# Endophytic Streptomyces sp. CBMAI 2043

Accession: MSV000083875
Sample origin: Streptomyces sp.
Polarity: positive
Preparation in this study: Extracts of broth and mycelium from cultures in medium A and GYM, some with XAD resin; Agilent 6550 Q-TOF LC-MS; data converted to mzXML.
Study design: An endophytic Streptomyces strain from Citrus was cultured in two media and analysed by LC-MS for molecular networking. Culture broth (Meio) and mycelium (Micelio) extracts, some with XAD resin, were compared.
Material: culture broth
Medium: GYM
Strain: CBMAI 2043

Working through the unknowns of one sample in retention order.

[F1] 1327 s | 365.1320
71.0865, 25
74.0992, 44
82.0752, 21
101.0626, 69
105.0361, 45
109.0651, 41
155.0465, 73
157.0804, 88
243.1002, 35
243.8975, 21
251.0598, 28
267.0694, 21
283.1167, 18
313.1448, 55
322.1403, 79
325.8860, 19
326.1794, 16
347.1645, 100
Ion formula probably C20H22NaO5+. A better scan would help confirm this.

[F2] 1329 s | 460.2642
69.0323, 5
109.0762, 6
111.0450, 6 "C6H7O2+"
119.0855, 100 "C9H11+"
135.0804, 27 "C9H11O+"
169.1340, 6
191.1243, 5
210.1158, 5
282.1347, 7 "C14H20NO5+ (C12H18O lost)"
307.0771, 5
337.1164, 13
345.1386, 4
427.2728, 7
Ion formula probably C26H38NO6+. A better scan would help confirm this. Confidence 0.80.

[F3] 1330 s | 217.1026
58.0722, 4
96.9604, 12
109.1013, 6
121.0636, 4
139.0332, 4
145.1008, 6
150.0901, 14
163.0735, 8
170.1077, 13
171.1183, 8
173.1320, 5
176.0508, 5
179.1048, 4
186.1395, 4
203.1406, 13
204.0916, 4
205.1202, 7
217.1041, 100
Neutral losses: 3 H2O to 163.0735. Small ions: 145.1008 C11H13+, 109.1013 C8H13+. Formula: undetermined. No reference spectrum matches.

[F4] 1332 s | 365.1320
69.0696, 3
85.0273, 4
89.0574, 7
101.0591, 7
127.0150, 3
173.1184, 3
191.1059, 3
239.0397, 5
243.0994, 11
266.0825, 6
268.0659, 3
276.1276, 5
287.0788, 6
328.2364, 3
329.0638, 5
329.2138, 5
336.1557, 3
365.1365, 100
Ion formula probably C20H22NaO5+.

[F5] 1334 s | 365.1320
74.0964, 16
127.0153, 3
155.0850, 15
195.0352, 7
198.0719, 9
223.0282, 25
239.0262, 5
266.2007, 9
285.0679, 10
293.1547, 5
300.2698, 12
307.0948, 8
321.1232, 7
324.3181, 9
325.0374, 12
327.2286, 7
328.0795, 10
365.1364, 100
Ion formula probably C20H22NaO5+. A better scan would help confirm this.

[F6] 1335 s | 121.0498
52.0169, 2
53.0370, 4
55.0538, 3
56.9635, 10
67.0292, 8 "C3H3N2+ (C2H2N2 lost)"
77.0378, 2
79.0500, 3
80.0491, 12
83.0602, 3
94.0390, 37 "C4H4N3+ (HCN lost)"
95.0424, 2
108.0670, 4
108.9616, 1
121.0507, 100 "precursor"
[M+H]+ of C5H4N4, probably Purine, c1ncc2nc[nH]c2n1. A better scan would help confirm this. Confidence 0.80.
Structure candidates for C5H4N4 [M+H]+, most likely first: Purine, c1ncc2nc[nH]c2n1, p=0.80; not listed, p=0.20

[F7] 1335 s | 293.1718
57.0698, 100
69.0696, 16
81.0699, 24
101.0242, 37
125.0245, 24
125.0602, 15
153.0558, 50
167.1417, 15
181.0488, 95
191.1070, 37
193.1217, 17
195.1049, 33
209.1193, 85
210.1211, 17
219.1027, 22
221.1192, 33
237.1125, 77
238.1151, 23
Neutral losses: C4H8 to 237.1125. Small ions: 125.0602 C7H9O2+, 81.0699 C6H9+, 69.0696 C5H9+, 57.0698 C4H9+. Formula: undetermined. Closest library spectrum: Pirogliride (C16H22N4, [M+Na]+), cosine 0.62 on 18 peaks; too weak to name it.

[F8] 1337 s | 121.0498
52.0169, 2
56.9648, 7
65.0389, 3
67.0291, 20 "C3H3N2+ (C2H2N2 lost)"
67.0507, 2
79.0183, 3
79.0533, 2
83.0614, 2
94.0394, 37 "C4H4N3+ (HCN lost)"
121.0509, 100 "precursor"
Tentatively Purine, c1ncc2nc[nH]c2n1 (C5H4N4, [M+H]+). Confidence 0.69.
Structure candidates for C5H4N4 [M+H]+, most likely first: Purine, c1ncc2nc[nH]c2n1, p=0.69; 2,4,7,8-tetrazabicyclo[4.2.1]nona-1(8),2,4,6(9)-tetraene, C1=NC=Nc2cc1[nH]n2, p=0.03; not listed, p=0.28

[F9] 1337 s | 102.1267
51.0231, 5
58.0644, 100 "C3H8N+ (C3H8 lost)"
60.0436, 4
60.0807, 4 "C3H10N+ (C3H6 lost)"
61.0441, 14
62.0362, 8
72.0810, 15 "C4H10N+ (C2H6 lost)"
74.0963, 46 "C4H12N+ (C2H4 lost)"
77.0379, 13
102.1275, 79 "precursor"
Tentatively Triethylamine, CCN(CC)CC (C6H15N, [M+H]+). Class: Organonitrogen compounds. Confidence 0.63.
Structure candidates for C6H15N [M+H]+, most likely first: Triethylamine, CCN(CC)CC, p=0.63; not listed, p=0.37

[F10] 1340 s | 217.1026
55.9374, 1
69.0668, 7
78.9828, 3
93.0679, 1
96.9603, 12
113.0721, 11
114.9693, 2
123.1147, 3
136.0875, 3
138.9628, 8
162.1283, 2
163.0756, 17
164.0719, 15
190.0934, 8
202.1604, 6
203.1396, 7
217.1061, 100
Neutral losses: HCN to 190.0934. Formula: undetermined. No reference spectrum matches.

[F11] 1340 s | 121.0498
52.0173, 2 "C3H2N+ (C2H3N3 lost)"
54.0330, 2 "C3H4N+ (C2HN3 lost)"
65.0393, 2
67.0286, 19 "C3H3N2+ (C2H2N2 lost)"
68.0308, 2
77.0361, 2
77.0864, 1
78.0393, 1
79.0533, 2
80.0491, 1
93.0579, 2
94.0396, 25 "C4H4N3+ (HCN lost)"
95.0835, 3
103.0550, 4
107.0600, 3
107.0747, 9
110.0818, 2
121.0512, 100 "precursor"
Tentatively Purine, c1ncc2nc[nH]c2n1 (C5H4N4, [M+H]+). A better scan would help confirm this. Confidence 0.66.
Structure candidates for C5H4N4 [M+H]+, most likely first: Purine, c1ncc2nc[nH]c2n1, p=0.66; 2,4,7,8-tetrazabicyclo[4.2.1]nona-1(8),2,4,6(9)-tetraene, C1=NC=Nc2cc1[nH]n2, p=0.03; not listed, p=0.31

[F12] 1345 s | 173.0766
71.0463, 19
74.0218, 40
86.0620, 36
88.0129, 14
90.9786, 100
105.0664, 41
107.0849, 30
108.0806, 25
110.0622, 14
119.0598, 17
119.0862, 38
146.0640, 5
Formula: undetermined. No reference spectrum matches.

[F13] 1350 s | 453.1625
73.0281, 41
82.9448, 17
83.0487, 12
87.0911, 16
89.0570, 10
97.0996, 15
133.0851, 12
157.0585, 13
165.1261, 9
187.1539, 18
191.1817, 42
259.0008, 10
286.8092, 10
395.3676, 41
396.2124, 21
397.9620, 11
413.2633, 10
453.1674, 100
Small ions: 87.0911 C4H11N2+, 73.0281 C3H5O2+. Formula: undetermined. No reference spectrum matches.

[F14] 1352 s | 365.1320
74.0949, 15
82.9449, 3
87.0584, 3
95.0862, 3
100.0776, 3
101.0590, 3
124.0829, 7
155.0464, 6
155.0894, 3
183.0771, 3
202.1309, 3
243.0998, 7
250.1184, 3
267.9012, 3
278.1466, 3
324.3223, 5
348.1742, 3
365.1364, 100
Ion formula probably C18H25N2O2S2+. A better scan would help confirm this.

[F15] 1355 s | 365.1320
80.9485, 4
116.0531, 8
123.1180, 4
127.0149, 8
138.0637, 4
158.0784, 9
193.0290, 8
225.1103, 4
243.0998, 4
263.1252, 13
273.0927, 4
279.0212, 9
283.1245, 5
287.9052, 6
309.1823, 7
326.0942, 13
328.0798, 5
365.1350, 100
Ion formula probably C18H25N2O2S2+. A better scan would help confirm this.

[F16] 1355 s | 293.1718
57.0697, 81 "C4H9+"
58.0730, 11
111.0426, 20
113.0946, 20
139.0362, 12
153.0543, 50 "C8H9O3+ (C9H16O lost)"
181.0503, 31 "C9H9O4+ (C8H16 lost)"
181.1192, 11
182.0546, 12
192.1101, 14
195.1015, 21 "C11H15O3+ (C6H10O lost)"
209.1173, 69 "C12H17O3+ (C5H8O lost)"
210.1237, 16
211.1239, 16
221.0829, 14
237.1116, 53 "C13H17O4+ (C4H8 lost)"
238.1188, 14 "C13H18O4+•"
293.1737, 100 "precursor"
Ion formula probably C17H25O4+. A better scan would help confirm this. Confidence 0.82.
Structure candidates for C17H24O4 [M+H]+, most likely first: 2-(2-ethylhexoxy)-5-methoxyterephthalaldehyde, CCCCC(CC)COc1cc(C=O)c(OC)cc1C=O, p=0.10; not listed, p=0.90

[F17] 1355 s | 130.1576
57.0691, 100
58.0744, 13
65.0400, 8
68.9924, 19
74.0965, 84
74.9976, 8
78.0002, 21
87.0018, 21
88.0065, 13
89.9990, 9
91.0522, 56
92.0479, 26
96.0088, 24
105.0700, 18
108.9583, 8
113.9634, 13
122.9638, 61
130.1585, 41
Ion formula probably C8H20N+. Some main peaks are unassigned, so the spectrum may be mixed.

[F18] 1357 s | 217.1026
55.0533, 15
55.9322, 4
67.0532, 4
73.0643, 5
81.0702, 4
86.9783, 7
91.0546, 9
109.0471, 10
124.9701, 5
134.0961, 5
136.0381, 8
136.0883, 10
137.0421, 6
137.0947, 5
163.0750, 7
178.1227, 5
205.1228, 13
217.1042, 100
Small ions: 81.0702 C6H9+. Formula: undetermined. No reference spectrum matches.

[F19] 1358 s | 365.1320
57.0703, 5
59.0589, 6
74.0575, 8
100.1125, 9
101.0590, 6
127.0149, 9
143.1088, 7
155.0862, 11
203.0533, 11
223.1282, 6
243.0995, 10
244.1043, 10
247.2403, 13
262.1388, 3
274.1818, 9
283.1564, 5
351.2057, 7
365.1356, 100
Ion formula probably C18H25N2O2S2+. A better scan would help confirm this.

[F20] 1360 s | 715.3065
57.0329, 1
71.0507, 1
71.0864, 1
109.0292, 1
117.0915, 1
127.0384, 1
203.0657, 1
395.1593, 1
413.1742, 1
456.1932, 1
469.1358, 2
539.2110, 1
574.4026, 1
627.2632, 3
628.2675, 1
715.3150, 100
Small ions: 117.0915 C6H13O2+, 57.0329 C3H5O+. Formula: undetermined. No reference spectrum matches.

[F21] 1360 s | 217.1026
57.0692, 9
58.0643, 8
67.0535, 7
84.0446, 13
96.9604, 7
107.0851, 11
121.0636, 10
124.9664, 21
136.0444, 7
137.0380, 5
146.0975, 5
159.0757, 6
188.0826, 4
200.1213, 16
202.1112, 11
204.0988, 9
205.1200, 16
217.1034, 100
Small ions: 107.0851 C8H11+, 84.0446 C4H6NO+, 67.0535 C5H7+, 57.0692 C4H9+. Often a marker: 84.0446 (glutamate or glutamine fragment); isomers are possible. Formula: undetermined. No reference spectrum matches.

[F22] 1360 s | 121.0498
52.0169, 2
56.9639, 5
66.0327, 2
67.0294, 16 "C3H3N2+ (C2H2N2 lost)"
67.0410, 3
67.0536, 2
68.0309, 3
70.0643, 1
78.9980, 3
79.0181, 2
79.0533, 2
80.0494, 4
81.0724, 4
94.0396, 35 "C4H4N3+ (HCN lost)"
107.0712, 3
108.0676, 4
110.0817, 2
121.0504, 100 "precursor"
Tentatively Purine, c1ncc2nc[nH]c2n1 (C5H4N4, [M+H]+). A better scan would help confirm this. Confidence 0.52.
Structure candidates for C5H4N4 [M+H]+, most likely first: Purine, c1ncc2nc[nH]c2n1, p=0.52; 2,4,7,8-tetrazabicyclo[4.2.1]nona-1(8),2,4,6(9)-tetraene, C1=NC=Nc2cc1[nH]n2, p=0.10; 2-(1H-azirin-2-yl)-1,3,5-triazine, C1=C(c2ncncn2)N1, p=0.03; not listed, p=0.35

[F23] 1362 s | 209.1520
55.0166, 3
57.0697, 53 "C4H9+ (C9H12O2 lost)"
65.0374, 3
68.9976, 6 "C3HO2+ (C10H20 lost)"
69.0699, 6 "C5H9+ (C8H12O2 lost)"
83.0489, 4 "C5H7O+ (C8H14O lost)"
83.0851, 5 "C6H11+ (C7H10O2 lost)"
91.0547, 5 "C7H7+ (C6H14O2 lost)"
93.0709, 3
95.0852, 3 "C7H11+ (C6H10O2 lost)"
111.0817, 4
125.0615, 3
125.0957, 9 "C8H13O+ (C5H8O lost)"
135.0826, 3
153.0908, 21 "C9H13O2+ (C4H8 lost)"
167.1058, 6 "C10H15O2+ (C3H6 lost)"
182.1661, 3
209.1545, 100 "precursor"
C13H21O2+; most likely C13H20O2 as [M+H]+. No structure assigned. Confidence 0.80.

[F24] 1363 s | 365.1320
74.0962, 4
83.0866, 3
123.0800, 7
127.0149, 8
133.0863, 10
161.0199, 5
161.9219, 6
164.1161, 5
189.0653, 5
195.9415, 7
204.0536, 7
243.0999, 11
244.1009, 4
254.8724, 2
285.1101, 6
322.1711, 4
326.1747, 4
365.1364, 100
Ion formula probably C18H25N2O2S2+. A better scan would help confirm this.

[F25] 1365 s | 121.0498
52.0182, 2 "C3H2N+ (C2H3N3 lost)"
55.0540, 3
56.9637, 1
67.0284, 19 "C3H3N2+ (C2H2N2 lost)"
67.0538, 1
77.0381, 4
80.0495, 2
81.0698, 1
94.0406, 19 "C4H4N3+ (HCN lost)"
95.0431, 6
95.0593, 2
107.0600, 1
107.0707, 2
121.0511, 100 "precursor"
Tentatively Purine, c1ncc2nc[nH]c2n1 (C5H4N4, [M+H]+). A better scan would help confirm this. Confidence 0.52.
Structure candidates for C5H4N4 [M+H]+, most likely first: Purine, c1ncc2nc[nH]c2n1, p=0.52; 2,4,7,8-tetrazabicyclo[4.2.1]nona-1(8),2,4,6(9)-tetraene, C1=NC=Nc2cc1[nH]n2, p=0.10; 2-(1H-azirin-2-yl)-1,3,5-triazine, C1=C(c2ncncn2)N1, p=0.03; not listed, p=0.35
